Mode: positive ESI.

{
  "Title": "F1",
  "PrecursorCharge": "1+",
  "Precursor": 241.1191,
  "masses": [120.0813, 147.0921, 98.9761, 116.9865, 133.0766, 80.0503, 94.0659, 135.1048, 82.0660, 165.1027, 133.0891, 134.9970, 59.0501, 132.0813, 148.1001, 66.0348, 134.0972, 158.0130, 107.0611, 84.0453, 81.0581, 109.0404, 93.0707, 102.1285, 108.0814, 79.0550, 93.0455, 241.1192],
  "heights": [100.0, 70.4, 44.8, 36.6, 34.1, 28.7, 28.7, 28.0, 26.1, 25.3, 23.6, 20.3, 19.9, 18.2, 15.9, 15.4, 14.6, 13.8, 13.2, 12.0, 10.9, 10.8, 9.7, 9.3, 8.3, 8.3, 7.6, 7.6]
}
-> Best ion formula, uncertain: C11H17N2O4+. This ion alone may not settle the call. Retention time: 2.0 min.
Peak assignments: 241.1192 = C11H17N2O4+ (precursor); 165.1027 = C9H13N2O+; 147.0921 = C9H11N2+; 134.0972 = C9H12N+; 133.0766 = C8H9N2+; 132.0813 = C9H10N+; 120.0813 = C8H10N+; 109.0404 = C5H5N2O+; 108.0814 = C7H10N+; 107.0611 = C6H7N2+; 94.0659 = C6H8N+; 93.0707 = C7H9+; 93.0455 = C5H5N2+; 84.0453 = C4H6NO+; 82.0660 = C5H8N+; 80.0503 = C5H6N+; 79.0550 = C6H7+; 66.0348 = C4H4N+; 59.0501 = C3H7O+

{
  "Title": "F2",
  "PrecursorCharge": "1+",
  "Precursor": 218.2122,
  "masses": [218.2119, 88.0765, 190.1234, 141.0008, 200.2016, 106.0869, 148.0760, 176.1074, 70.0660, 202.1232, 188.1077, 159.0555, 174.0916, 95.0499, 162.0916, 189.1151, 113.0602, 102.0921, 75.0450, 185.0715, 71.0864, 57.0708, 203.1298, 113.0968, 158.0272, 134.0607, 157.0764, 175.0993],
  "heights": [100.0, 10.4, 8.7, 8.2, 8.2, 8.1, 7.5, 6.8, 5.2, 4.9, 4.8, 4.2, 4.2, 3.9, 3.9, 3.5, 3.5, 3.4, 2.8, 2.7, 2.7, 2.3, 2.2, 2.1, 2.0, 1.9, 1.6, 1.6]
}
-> Likely formula C12H27NO2 ([M+H]+, ion C12H28NO2+). Retention time: 2.0 min.

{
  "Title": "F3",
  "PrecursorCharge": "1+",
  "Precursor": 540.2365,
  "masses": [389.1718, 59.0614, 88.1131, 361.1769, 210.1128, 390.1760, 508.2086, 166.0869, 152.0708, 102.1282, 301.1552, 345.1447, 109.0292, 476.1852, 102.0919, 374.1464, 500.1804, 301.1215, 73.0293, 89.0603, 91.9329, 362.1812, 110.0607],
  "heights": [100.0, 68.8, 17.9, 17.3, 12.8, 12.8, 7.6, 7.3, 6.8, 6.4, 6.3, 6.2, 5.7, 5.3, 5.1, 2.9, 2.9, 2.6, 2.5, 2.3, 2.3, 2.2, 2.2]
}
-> Low-mass fragments fit 102.1282 C6H16N+, 88.1131 C5H14N+, 59.0614 C2H7N2+. Retention time: 2.0 min.

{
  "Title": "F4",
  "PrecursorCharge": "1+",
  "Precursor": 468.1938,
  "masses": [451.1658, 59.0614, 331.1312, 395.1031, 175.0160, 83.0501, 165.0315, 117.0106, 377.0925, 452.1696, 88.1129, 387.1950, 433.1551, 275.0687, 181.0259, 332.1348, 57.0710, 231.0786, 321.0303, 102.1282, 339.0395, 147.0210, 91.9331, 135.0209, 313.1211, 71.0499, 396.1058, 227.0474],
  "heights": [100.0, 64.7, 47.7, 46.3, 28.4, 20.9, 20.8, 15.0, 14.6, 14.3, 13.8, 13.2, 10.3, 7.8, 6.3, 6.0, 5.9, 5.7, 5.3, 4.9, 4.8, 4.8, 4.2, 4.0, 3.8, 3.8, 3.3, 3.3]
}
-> Tentative formulas, best first: C21H31N3O7P+, score 0.11; C20H30N5O6S+, score 0.10. Low-mass fragments fit 88.1129 C5H14N+, 59.0614 C2H7N2+, 57.0710 C4H9+. Retention time: 1.9 min.

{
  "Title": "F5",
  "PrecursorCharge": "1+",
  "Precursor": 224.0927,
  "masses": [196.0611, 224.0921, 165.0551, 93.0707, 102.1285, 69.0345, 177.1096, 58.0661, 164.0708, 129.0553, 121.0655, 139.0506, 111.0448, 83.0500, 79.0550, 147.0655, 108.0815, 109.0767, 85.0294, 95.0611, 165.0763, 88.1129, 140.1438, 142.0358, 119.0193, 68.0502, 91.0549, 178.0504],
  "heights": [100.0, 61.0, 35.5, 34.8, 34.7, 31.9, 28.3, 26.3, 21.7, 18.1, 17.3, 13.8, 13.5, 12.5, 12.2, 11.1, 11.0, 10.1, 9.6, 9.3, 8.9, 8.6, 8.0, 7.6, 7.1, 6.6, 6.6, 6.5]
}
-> Best ion formula, uncertain: C11H14NO4+. Retention time: 1.9 min.
Peak assignments: 224.0921 = C11H14NO4+ (precursor); 196.0611 = C9H10NO4+; 178.0504 = C9H8NO3+; 165.0551 = C9H9O3+; 164.0708 = C9H10NO2+; 147.0655 = C6H11O4+; 129.0553 = C6H9O3+; 121.0655 = C8H9O+; 111.0448 = C6H7O2+; 108.0815 = C7H10N+; 93.0707 = C7H9+; 91.0549 = C7H7+; 85.0294 = C4H5O2+; 83.0500 = C5H7O+; 79.0550 = C6H7+; 69.0345 = C4H5O+; 68.0502 = C4H6N+; 58.0661 = C3H8N+

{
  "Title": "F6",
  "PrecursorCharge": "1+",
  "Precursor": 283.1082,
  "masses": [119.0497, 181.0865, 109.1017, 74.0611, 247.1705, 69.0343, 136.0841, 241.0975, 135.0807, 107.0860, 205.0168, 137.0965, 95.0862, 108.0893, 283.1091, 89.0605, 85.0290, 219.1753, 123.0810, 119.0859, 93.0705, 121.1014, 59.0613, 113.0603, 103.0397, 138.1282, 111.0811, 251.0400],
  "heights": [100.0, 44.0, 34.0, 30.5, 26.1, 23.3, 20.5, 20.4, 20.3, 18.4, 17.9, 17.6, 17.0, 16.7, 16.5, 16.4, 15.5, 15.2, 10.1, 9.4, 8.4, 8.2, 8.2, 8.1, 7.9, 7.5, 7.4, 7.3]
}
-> Likely formula C16H14N2O3 ([M+H]+, ion C16H15N2O3+). Retention time: 2.0 min.
Peak assignments: 283.1091 = C16H15N2O3+ (precursor); 241.0975 = C14H13N2O2+; 135.0807 = C9H11O+; 123.0810 = C8H11O+; 119.0859 = C9H11+; 119.0497 = C8H7O+; 113.0603 = C6H9O2+; 107.0860 = C8H11+; 103.0397 = C4H7O3+; 93.0705 = C7H9+; 85.0290 = C4H5O2+; 74.0611 = C3H8NO+; 69.0343 = C4H5O+; 59.0613 = C2H7N2+

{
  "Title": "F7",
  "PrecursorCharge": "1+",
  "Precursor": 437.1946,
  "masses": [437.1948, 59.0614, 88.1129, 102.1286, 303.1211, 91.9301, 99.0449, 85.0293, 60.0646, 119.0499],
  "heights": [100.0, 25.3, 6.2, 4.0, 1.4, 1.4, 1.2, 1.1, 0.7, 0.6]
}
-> Low-mass fragments fit 102.1286 C6H16N+, 88.1129 C5H14N+, 59.0614 C2H7N2+. Retention time: 1.9 min.

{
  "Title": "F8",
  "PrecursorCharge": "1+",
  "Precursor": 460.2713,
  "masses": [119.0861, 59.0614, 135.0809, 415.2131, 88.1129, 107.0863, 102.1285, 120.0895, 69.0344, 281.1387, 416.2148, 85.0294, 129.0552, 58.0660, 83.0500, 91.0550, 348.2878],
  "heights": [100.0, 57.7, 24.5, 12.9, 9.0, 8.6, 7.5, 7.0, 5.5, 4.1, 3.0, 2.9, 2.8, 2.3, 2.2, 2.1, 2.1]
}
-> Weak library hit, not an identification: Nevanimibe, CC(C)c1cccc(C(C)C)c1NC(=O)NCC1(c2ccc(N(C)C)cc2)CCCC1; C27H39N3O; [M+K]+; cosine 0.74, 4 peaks. Neutral losses: C2H7N to 415.2131. Low-mass fragments fit 119.0861 C9H11+, 107.0863 C8H11+, 102.1285 C6H16N+, 88.1129 C5H14N+, 59.0614 C2H7N2+. Retention time: 2.0 min.

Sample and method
Species: Homo sapiens
Acquired on: Q-Exactive
Preparation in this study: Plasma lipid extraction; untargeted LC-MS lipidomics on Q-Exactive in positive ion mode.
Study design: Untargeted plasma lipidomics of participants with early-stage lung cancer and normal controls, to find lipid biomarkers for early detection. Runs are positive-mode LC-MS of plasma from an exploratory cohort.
Method: positive mode LC-MS, Q-Exactive
Material: plasma
Clinical group: normal control
Dataset: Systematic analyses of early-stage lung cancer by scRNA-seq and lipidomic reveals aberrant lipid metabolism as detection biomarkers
